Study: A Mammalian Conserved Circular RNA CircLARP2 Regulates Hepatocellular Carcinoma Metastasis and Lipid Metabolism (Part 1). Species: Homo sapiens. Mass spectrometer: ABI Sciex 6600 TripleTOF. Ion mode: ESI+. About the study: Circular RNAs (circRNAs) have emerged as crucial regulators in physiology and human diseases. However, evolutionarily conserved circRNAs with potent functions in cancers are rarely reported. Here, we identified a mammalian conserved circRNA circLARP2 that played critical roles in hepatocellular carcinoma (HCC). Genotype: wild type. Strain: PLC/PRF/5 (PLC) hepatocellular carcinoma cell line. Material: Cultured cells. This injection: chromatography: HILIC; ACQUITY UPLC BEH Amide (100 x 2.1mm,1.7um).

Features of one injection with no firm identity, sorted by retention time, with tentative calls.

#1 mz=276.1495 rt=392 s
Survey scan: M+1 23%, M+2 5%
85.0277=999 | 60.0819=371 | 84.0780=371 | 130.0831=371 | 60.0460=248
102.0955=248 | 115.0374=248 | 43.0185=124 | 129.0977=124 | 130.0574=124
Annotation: Small ions: 60.0819 C3H10N+, 43.0185 C2H3O+.

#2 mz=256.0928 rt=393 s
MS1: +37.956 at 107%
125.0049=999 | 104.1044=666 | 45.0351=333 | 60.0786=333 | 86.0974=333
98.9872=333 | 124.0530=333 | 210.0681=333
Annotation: The ion is C8H19NO6P+. A better scan would help confirm this. Much of the strong signal is not assigned to this ion.

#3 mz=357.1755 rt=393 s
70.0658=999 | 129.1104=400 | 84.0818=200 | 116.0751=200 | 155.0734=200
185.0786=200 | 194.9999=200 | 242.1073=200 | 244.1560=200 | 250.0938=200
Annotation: Small ions: 84.0818 C5H10N+, 70.0658 C4H8N+. The spectrum may be mixed.

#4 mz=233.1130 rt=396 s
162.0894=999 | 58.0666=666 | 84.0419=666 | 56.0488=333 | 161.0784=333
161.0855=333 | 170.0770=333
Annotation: Tentative composition C9H17N2O5+. A better scan would help confirm this.

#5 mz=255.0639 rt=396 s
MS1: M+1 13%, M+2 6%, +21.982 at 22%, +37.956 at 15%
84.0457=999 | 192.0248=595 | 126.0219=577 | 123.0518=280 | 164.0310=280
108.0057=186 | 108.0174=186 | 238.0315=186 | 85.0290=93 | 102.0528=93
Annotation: C7H15N2O6S+; most likely C7H14N2O6S as [M+H]+. No structure assigned.

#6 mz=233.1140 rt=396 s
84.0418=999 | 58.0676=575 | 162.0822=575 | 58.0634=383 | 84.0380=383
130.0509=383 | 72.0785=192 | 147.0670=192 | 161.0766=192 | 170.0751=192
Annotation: Tentative composition C9H17N2O5+. A better scan would help confirm this. Much of the strong signal is not assigned to this ion. The spectrum may be mixed.

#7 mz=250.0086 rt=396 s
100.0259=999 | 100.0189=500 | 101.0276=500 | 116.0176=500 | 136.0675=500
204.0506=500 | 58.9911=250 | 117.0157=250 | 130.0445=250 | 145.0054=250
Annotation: Tentative composition C5H10NNaO7P+. Another ion of the same compound would help confirm this. Much of the strong signal is not assigned to this ion. The spectrum may be mixed.

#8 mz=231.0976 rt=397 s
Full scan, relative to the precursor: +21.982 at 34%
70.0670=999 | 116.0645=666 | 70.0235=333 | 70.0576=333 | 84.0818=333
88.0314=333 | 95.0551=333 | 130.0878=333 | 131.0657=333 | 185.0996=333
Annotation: The ion is C9H15N2O5+. A better scan would help confirm this. Much of the strong signal is not assigned to this ion.

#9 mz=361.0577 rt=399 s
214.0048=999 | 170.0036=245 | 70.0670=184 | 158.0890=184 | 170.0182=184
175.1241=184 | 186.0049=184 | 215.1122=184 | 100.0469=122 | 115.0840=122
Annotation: Unknown. The spectrum may be mixed.

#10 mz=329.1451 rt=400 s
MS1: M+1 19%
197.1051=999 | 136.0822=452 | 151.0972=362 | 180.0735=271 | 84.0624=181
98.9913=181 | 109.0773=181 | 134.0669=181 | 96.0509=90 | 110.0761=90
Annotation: Mass differences fit C5H8O4 to 197.1051. Small ions: 109.0773 C6H9N2+.

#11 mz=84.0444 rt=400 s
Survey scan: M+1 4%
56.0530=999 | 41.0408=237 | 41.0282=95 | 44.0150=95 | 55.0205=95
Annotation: The ion is C4H6NO+. May be an in-source fragment.

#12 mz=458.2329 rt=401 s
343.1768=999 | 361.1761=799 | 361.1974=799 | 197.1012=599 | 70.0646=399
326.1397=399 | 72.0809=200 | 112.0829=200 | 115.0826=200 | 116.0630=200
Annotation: Small ions: 72.0809 C4H10N+, 70.0646 C4H8N+.

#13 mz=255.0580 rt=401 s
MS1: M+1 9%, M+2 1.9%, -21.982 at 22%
140.0333=999 C6H6NO3+ | 156.0321=999 | 126.0235=666 | 84.0406=333 C2H7NNaO+ | 109.9906=333
123.0534=333 C4H8N2NaO+ | 140.0183=333 C2H6NO6+ | 168.9737=333 C4H2NaO6+ (loss of C4H10N2) | 192.0267=333 C7H7NNaO4+ (loss of CH5NO2)
Annotation: C8H12N2NaO6+; most likely C8H12N2O6 as [M+Na]+. No structure assigned. Another ion of the same compound would help confirm this. Estimated probability 0.90.

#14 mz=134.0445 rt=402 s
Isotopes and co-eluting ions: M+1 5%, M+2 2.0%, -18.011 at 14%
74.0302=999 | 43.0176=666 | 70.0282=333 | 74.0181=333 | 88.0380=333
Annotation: The ion is C4H8NO4+. Much of the strong signal is not assigned to this ion.

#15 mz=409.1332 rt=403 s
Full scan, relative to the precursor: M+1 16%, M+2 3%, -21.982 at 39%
226.0710=999 C10H12NO5+ | 146.9803=552 | 86.0962=257 C5H12N+ | 350.0603=75 C10H18NNaO9P+ (loss of C3H9N) | 206.0611=28
208.0548=28
Annotation: C13H27N2NaO9P+; most likely C13H27N2O9P as [M+Na]+. No structure assigned. Estimated probability 0.83.
Chance of each structure for C13H27N2O9P [M+Na]+: 0.15 CC(=O)NC1C(OP(=O)([O-])OCC[N+](C)(C)C)OC(CO)C(O)C1O (in silico); 0.85 something else

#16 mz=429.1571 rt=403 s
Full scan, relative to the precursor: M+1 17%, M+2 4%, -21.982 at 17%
309.1192=999 | 358.1172=661 | 123.0473=476 | 243.0903=381 | 226.0816=287
143.0309=231 | 220.0687=185 C8H11N3NaO3+ | 225.0728=185 | 412.1320=185 C15H23N3NaO9+ (loss of NH3) | 209.0451=139
Annotation: Tentative composition C15H26N4NaO9+. Another ion of the same compound would help confirm this. Estimated probability 0.71.

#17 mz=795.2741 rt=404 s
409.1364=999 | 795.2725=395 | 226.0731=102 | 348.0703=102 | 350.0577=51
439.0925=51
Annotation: Tentative composition C26H54N4NaO18P2+. Another ion of the same compound would help confirm this. Estimated probability 0.69. The spectrum may be mixed.

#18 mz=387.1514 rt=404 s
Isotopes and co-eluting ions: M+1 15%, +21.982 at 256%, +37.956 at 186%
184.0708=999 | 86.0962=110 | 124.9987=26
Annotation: Tentative composition C13H28N2O9P+. Another ion of the same compound would help confirm this.

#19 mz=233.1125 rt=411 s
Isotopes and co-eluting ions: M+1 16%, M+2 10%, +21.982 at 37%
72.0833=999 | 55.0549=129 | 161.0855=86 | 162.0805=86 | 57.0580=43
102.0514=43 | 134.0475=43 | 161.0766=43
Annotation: The ion is C9H17N2O5+. A better scan would help confirm this. Much of the strong signal is not assigned to this ion.

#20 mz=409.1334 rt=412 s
226.0623=999 C10H13NO3P+ | 146.9784=124 | 86.0935=55 | 409.1388=55 C13H27N2NaO9P+ precursor
Annotation: C13H27N2NaO9P+; most likely C13H27N2O9P as [M+Na]+. No structure assigned. Estimated probability 0.83.
Chance of each structure for C13H27N2O9P [M+Na]+: 0.15 CC(=O)NC1C(OP(=O)([O-])OCC[N+](C)(C)C)OC(CO)C(O)C1O (in silico); 0.85 something else

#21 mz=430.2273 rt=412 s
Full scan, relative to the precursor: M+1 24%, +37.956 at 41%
129.1008=999 | 186.1277=877 C13H16N+ | 297.1555=275 C13H21N4O4+ | 141.1046=206 | 84.0741=137
112.0398=137 C5H6NO2+ | 226.0645=137 | 279.1317=137 | 370.0374=137 | 370.0699=137
Annotation: C18H32N5O7+; most likely C18H31N5O7 as [M+H]+. No structure assigned. A better scan would help confirm this. Estimated probability 0.85.
Chance of each structure for C18H31N5O7 [M+H]+: 0.07 NCCCCC(NC(=O)CNC(=O)C(N)CCC(=O)O)C(=O)N1CCCC1C(=O)O (in silico); 0.03 NCCCCC(N)C(=O)NCC(=O)NC(CCC(=O)O)C(=O)N1CCCC1C(=O)O (in silico); 0.90 something else

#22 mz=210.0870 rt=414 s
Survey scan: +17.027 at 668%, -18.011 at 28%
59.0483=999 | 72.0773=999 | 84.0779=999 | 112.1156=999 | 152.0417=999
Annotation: Tentative composition C9H12N3O3+. Another ion of the same compound would help confirm this. Much of the strong signal is not assigned to this ion.

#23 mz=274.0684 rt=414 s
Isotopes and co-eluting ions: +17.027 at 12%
56.0509=999 | 102.0542=875 C4H8NO2+ | 98.9843=353 H4O4P+ | 84.0431=264 C4H6NO+ | 74.0592=176 C3H8NO+
169.9944=176 | 70.0634=88 | 100.0132=88 | 152.9754=88 | 167.9759=88
Annotation: Tentative composition C7H17NO8P+. Estimated probability 0.65.
Chance of each structure for C7H16NO8P [M+H]+: 0.17 CC(OP(=O)(O)OCC(O)CO)C(N)C(=O)O (in silico); 0.83 something else

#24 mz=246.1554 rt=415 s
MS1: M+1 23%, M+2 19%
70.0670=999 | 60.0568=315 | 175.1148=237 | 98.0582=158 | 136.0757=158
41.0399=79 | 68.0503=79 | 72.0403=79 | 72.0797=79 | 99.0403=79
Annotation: Tentative composition C9H20N5O3+. The call may need more than this one scan. Much of the strong signal is not assigned to this ion.

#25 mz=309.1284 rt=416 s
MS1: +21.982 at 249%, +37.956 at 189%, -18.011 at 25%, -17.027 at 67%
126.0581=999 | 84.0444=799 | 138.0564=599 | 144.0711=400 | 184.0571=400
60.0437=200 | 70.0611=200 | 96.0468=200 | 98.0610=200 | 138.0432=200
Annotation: Tentative composition C11H21N2O8+. A better scan would help confirm this.

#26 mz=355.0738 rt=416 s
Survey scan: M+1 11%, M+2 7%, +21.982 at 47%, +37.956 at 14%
177.0335=999 C5H9N2O3S+ | 131.0464=485 C4H7N2O3+ | 235.0188=342 C7H11N2O3S2+ | 130.0525=311 | 179.0510=153
92.0136=133 | 85.0393=126 C3H5N2O+ | 113.0325=108 | 162.0249=95 | 131.9891=84
Annotation: [M+H]+ of C10H18N4O6S2; a weak lead is Cys-Gly disulfide, NC(CSSCC(N)C(=O)NCC(=O)O)C(=O)NCC(=O)O or something close to it. Likely class: Carboxylic acids and derivatives. Estimated probability 0.60.
Chance of each structure for C10H18N4O6S2 [M+H]+: 0.60 Cys-Gly disulfide, NC(CSSCC(N)C(=O)NCC(=O)O)C(=O)NCC(=O)O; 0.40 something else

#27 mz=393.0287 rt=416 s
126.0518=999 | 156.0338=495 | 173.0623=396 C8H13O2S+ | 84.0457=297 C4H6NO+ | 110.0201=297
138.0515=297 | 173.0568=297 | 87.0558=198 C3H7N2O+ | 138.0201=198 | 138.0614=198
Annotation: [M+K]+ of C10H18N4O6S2; a weak lead is Cys-Gly disulfide, NC(CSSCC(N)C(=O)NCC(=O)O)C(=O)NCC(=O)O or something close to it. Likely class: Carboxylic acids and derivatives. Another ion of the same compound would help confirm this. Estimated probability 0.64.

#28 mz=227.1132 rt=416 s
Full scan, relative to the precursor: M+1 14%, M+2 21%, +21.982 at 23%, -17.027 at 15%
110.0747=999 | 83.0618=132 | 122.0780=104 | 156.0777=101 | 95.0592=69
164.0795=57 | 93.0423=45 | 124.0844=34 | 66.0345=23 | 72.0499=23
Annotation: Tentative composition C9H15N4O3+. The call may need more than this one scan. Much of the strong signal is not assigned to this ion.

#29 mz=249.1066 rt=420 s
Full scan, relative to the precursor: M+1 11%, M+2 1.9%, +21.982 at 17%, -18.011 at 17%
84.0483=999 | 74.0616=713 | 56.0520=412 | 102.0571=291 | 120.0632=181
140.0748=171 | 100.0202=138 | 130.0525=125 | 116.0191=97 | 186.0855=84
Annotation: The ion is C9H17N2O6+. A better scan would help confirm this. Much of the strong signal is not assigned to this ion.

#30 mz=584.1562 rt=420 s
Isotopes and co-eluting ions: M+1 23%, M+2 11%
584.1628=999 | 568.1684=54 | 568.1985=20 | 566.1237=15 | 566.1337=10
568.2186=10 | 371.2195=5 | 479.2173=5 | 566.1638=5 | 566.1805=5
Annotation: Tentative composition C20H35KNO16+. Another ion of the same compound would help confirm this.
